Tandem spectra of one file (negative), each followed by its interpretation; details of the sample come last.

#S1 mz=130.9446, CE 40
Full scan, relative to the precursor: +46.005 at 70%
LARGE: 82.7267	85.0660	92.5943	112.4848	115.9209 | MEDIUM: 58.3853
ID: Reads as inorganic or metal-containing ion. Observed at 184 s.

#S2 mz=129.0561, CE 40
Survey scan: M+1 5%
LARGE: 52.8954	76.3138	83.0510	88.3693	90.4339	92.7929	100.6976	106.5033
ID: Ion formula probably C6H9O3-. This scan alone may not settle the call. Much of the strong signal is not assigned to this ion. Observed at 185 s.

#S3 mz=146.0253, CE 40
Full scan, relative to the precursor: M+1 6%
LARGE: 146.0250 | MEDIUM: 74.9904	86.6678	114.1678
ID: Composition C8H4NO2-; not identified further. This scan alone may not settle the call. Observed at 185 s.

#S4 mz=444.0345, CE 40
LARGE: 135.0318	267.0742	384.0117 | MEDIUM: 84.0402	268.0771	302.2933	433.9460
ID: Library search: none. No formula scored well. Observed at 186 s.

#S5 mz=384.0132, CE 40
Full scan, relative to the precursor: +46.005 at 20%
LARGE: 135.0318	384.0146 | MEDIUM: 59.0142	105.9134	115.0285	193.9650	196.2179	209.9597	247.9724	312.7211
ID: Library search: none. No formula scored well. Observed at 187 s.

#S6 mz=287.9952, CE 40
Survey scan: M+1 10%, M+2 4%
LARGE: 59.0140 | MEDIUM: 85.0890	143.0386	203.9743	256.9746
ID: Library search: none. Candidate ion formulas, none certain: C8H8N3O5P2-, score 0.61. Top candidate: [M-H]- of C8H9N3O5P2. Assuming C8H8N3O5P2-: main product ions: 203.9743 C4H4N3O3P2-, 59.0140 C2H3O2-. Observed at 189 s.

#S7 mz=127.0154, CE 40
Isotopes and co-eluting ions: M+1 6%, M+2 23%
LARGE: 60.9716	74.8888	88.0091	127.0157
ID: Ion formula probably C4H3N2O3-. This scan alone may not settle the call. Much of the strong signal is not assigned to this ion. Observed at 189 s.

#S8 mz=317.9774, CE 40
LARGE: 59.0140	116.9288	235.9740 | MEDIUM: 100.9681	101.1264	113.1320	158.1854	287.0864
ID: Reads as inorganic or metal-containing ion. Observed at 190 s.

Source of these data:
Sample origin: Mus musculus
Instrument: Thermo Q Exactive HF hybrid Orbitrap
Sample: material: anterior cingulate cortex; strain: C57 (wild-type control for Shank3b); genotype: wild type; chromatography: Reversed phase; Thermo Hypersil GOLD aQ (100 x 2.1mm,1.9um); treatment: WT
Title: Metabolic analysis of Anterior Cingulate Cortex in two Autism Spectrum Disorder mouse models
